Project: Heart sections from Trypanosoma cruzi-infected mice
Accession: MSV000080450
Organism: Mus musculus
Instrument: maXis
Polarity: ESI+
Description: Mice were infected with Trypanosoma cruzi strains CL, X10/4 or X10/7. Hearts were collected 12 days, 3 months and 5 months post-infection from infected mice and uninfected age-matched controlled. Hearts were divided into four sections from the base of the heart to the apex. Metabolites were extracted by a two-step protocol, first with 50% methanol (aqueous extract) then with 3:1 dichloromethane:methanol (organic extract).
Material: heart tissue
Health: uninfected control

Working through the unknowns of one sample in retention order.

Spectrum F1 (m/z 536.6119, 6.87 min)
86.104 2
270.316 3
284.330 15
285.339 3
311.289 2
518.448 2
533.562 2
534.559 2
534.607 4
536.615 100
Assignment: Best ion formula, uncertain: C37H78N+.

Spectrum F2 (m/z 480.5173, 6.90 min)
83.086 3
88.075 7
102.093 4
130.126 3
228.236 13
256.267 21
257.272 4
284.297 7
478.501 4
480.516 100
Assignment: Best ion formula, uncertain: C32H66NO+. This scan alone may not settle the call.

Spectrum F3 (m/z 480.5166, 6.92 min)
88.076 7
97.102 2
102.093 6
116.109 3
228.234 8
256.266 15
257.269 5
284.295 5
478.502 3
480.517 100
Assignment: Best ion formula, uncertain: C32H66NO+. This scan alone may not settle the call.

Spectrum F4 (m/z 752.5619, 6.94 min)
79.055 16 C6H7+
81.070 12 C6H9+
86.097 33 C5H12N+
91.054 10 C7H7+
93.071 12 C7H9+
95.086 13 C7H11+
105.071 11 C8H9+
125.000 26
184.075 100
389.309 10
Assignment: Best ion formula, uncertain: C43H79NO7P+. This scan alone may not settle the call.

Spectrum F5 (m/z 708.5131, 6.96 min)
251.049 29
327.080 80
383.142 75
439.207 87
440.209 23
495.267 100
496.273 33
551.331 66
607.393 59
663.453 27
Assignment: Mass differences fit C2H7N to 663.453.

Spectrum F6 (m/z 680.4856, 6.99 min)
147.118 20 C11H15+
327.077 73 C18H16O4P+
383.145 81 C22H24O4P+
439.205 85 C26H32O4P+
440.202 18 C25H31NO4P+
495.269 100 C30H40O4P+
496.273 35
551.331 55 C34H48O4P+
607.396 21 C38H56O4P+ loss of C4H11N
608.407 18
Assignment: Tentatively Tris(2,4-di-tert-butylphenyl)phosphate, CC(C)(C)c1ccc(OP(=O)(Oc2ccc(C(C)(C)C)cc2C(C)(C)C)Oc2ccc(C(C)(C)C)cc2C(C)(C)C)c(C(C)(C)C)c1 (C42H63O4P, [M+NH4]+).
Structure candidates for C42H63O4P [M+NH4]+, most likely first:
- Tris(2,4-di-tert-butylphenyl)phosphate, CC(C)(C)c1ccc(OP(=O)(Oc2ccc(C(C)(C)C)cc2C(C)(C)C)Oc2ccc(C(C)(C)C)cc2C(C)(C)C)c(C(C)(C)C)c1, p=0.69
- other, p=0.31

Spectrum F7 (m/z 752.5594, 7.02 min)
79.054 10 C6H7+
81.070 13 C6H9+
86.097 26 C5H12N+
91.054 12 C7H7+
93.070 14 C7H9+
119.087 10 C9H11+
125.000 25
184.074 100
361.277 10 C23H37O3+
389.305 12 C25H41O3+
Assignment: Ion formula C43H79NO7P+; adduct and structure open. This scan alone may not settle the call.

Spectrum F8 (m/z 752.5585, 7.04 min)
79.054 14 C6H7+
81.070 15 C6H9+
86.096 35 C5H12N+
91.055 13 C7H7+
93.070 9 C7H9+
95.086 10 C7H11+
105.070 9 C8H9+
125.000 29
184.074 100
389.307 13 C25H41O3+
Assignment: Best ion formula, uncertain: C43H79NO7P+. This scan alone may not settle the call.

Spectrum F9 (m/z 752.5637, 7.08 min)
79.054 17 C6H7+
81.070 19 C6H9+
86.096 31 C5H12N+
91.055 14 C7H7+
93.071 18 C7H9+
95.086 16 C7H11+
125.001 26
184.075 100
361.276 13 C23H37O3+
389.308 12
Assignment: Best ion formula, uncertain: C43H79NO7P+. This scan alone may not settle the call.

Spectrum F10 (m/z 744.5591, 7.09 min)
79.054 2
81.070 5 C6H9+
86.097 20 C5H12N+
95.086 7 C7H11+
125.001 20
184.075 100
185.079 5
306.280 2
603.538 10 C39H71O4+
604.539 4
Assignment: Ion formula C41H79NO8P+; adduct and structure open. This scan alone may not settle the call.

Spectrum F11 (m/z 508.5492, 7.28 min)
81.070 3 C6H9+
83.087 3
88.076 15 C4H10NO+
102.093 9 C5H12NO+
254.247 3 C16H32NO+
256.267 20
257.270 3
284.298 16 C18H38NO+
506.537 12
508.549 100 precursor
Assignment: Likely formula C34H69NO ([M+H]+, ion C34H70NO+). Likely class: Fatty Acyls.
Structure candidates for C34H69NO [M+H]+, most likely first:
- N-octadecylhexadecanamide, CCCCCCCCCCCCCCCCCCNC(=O)CCCCCCCCCCCCCCC, p=0.51
- N-hexadecyloctadecanamide, CCCCCCCCCCCCCCCCCC(=O)NCCCCCCCCCCCCCCCC, p=0.10
- other, p=0.39

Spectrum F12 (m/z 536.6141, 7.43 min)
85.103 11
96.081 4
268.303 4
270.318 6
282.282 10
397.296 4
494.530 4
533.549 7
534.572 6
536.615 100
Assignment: Best ion formula, uncertain: C37H78N+. This scan alone may not settle the call.

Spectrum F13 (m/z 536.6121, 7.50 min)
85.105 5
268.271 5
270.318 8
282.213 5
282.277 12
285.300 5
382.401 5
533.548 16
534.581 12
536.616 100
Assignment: Best ion formula, uncertain: C37H78N+. This scan alone may not settle the call.

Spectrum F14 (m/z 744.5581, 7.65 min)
79.054 7 C6H7+
81.070 14 C6H9+
86.097 23 C5H12N+
93.069 6 C7H9+
95.086 15 C7H11+
109.101 6 C8H13+
125.000 22
184.075 100
603.537 14 C39H71O4+
604.537 7
Assignment: Ion formula C41H79NO8P+; adduct and structure open. This scan alone may not settle the call.

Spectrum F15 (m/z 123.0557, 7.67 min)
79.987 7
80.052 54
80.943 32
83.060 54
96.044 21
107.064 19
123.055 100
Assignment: Ion formula C6H7N2O+; adduct and structure open. This scan alone may not settle the call.

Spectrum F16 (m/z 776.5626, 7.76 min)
79.054 16 C6H7+
81.070 19 C6H9+
86.097 25 C5H12N+
91.055 22 C7H7+
93.070 16 C7H9+
95.085 13 C7H11+
105.071 12 C8H9+
125.000 24
184.075 100
385.276 22 C25H37O3+
Assignment: Best ion formula, uncertain: C45H79NO7P+.

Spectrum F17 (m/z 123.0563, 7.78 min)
80.049 89 C5H6N+ loss of HNCO
83.061 61
106.066 21
123.057 100 precursor
Assignment: Likely Nicotinamide, NC(=O)c1cccnc1 (C6H6N2O, [M+H]+).
Structure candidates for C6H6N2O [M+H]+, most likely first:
- Nicotinamide, NC(=O)c1cccnc1, p=0.88
- other, p=0.12

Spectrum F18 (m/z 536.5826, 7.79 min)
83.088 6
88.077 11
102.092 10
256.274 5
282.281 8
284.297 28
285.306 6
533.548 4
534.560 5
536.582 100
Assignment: Low-mass fragments fit 88.077 C4H10NO+.

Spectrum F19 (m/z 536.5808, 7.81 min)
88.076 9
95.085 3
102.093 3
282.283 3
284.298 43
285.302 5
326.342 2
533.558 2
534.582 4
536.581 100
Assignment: Best ion formula, uncertain: C36H74NO+. This scan alone may not settle the call.

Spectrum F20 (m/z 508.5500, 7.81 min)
85.100 5
88.077 9 C4H10NO+
95.089 4
102.093 12 C5H12NO+
256.265 25 C16H34NO+
284.299 13
285.304 3
506.547 6
506.578 4
508.551 100 precursor
Assignment: Best ion formula, uncertain: C34H70NO+. This scan alone may not settle the call.
Structure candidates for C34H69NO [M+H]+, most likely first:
- N-octadecylhexadecanamide, CCCCCCCCCCCCCCCCCCNC(=O)CCCCCCCCCCCCCCC, p=0.33
- other, p=0.67

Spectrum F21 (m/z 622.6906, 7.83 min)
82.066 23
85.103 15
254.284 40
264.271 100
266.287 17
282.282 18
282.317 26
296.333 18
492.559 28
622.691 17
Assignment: Best ion formula, uncertain: C42H88NO+.

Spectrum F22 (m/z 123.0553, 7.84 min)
78.033 39 C5H4N+ loss of CH3NO
80.048 100 C5H6N+ loss of HNCO
81.067 5
83.060 43
95.060 11 C5H7N2+ loss of CO
96.044 22 C5H6NO+ loss of HCN
107.062 11
123.056 50 precursor
Assignment: Likely Nicotinamide, NC(=O)c1cccnc1 (C6H6N2O, [M+H]+).
Structure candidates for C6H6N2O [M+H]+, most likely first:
- Nicotinamide, NC(=O)c1cccnc1, p=0.86
- other, p=0.14

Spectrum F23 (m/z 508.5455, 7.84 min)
88.076 2 C4H10NO+
93.070 3 C7H9+
102.092 6 C5H12NO+
116.106 6 C6H14NO+
256.265 15 C16H34NO+
282.294 3
284.297 11 C18H38NO+
340.359 2 C22H46NO+
506.524 4
508.544 100 precursor
Assignment: Likely formula C34H69NO ([M+H]+, ion C34H70NO+).
Structure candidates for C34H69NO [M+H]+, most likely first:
- N-octadecylhexadecanamide, CCCCCCCCCCCCCCCCCCNC(=O)CCCCCCCCCCCCCCC, p=0.30
- N-hexadecyloctadecanamide, CCCCCCCCCCCCCCCCCC(=O)NCCCCCCCCCCCCCCCC, p=0.14
- other, p=0.56

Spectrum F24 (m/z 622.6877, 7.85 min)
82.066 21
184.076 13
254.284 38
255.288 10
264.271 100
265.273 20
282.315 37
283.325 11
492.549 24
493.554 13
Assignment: Best ion formula, uncertain: C42H88NO+.

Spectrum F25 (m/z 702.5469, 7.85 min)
79.055 22 C6H7+
81.071 16 C6H9+
83.087 19 C6H11+
86.097 21 C5H12N+
95.085 24 C7H11+
124.999 21
135.117 12 C10H15+
184.074 100
313.282 10
339.292 57 C21H39O3+
Assignment: Best ion formula, uncertain: C39H77NO7P+.

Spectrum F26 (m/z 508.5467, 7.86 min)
88.075 2 C4H10NO+
102.087 3
236.241 2
256.265 16 C16H34NO+
257.267 2
270.310 2
284.296 7 C18H38NO+
471.242 2
506.532 2
508.545 100 precursor
Assignment: [M+H]+ of C34H69NO; a weak lead is N-octadecylhexadecanamide, CCCCCCCCCCCCCCCCCCNC(=O)CCCCCCCCCCCCCCC or something close to it.
Structure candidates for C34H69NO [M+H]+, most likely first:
- N-octadecylhexadecanamide, CCCCCCCCCCCCCCCCCCNC(=O)CCCCCCCCCCCCCCC, p=0.54
- N-hexadecyloctadecanamide, CCCCCCCCCCCCCCCCCC(=O)NCCCCCCCCCCCCCCCC, p=0.04
- other, p=0.42

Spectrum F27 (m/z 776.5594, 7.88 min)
79.054 21 C6H7+
81.069 15 C6H9+
86.097 21 C5H12N+
91.054 21 C7H7+
93.070 17 C7H9+
95.087 21 C7H11+
125.001 23
184.075 100
385.274 20
387.295 15
Assignment: Best ion formula, uncertain: C45H79NO7P+.

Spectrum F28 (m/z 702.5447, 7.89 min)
83.086 33 C6H11+
86.097 60 C5H12N+
95.088 20
97.068 22
184.074 100
266.288 20
308.297 24 C20H38NO+
313.277 46
337.277 18
339.289 55 C21H39O3+
Assignment: Best ion formula, uncertain: C39H77NO7P+. Likely class: Glycerophospholipids.

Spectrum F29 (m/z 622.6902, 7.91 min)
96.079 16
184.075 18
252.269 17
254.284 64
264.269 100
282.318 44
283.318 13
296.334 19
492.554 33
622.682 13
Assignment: Best ion formula, uncertain: C42H88NO+. This scan alone may not settle the call.

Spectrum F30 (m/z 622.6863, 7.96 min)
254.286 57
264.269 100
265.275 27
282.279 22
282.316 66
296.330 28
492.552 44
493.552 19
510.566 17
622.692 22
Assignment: Best ion formula, uncertain: C42H88NO+.
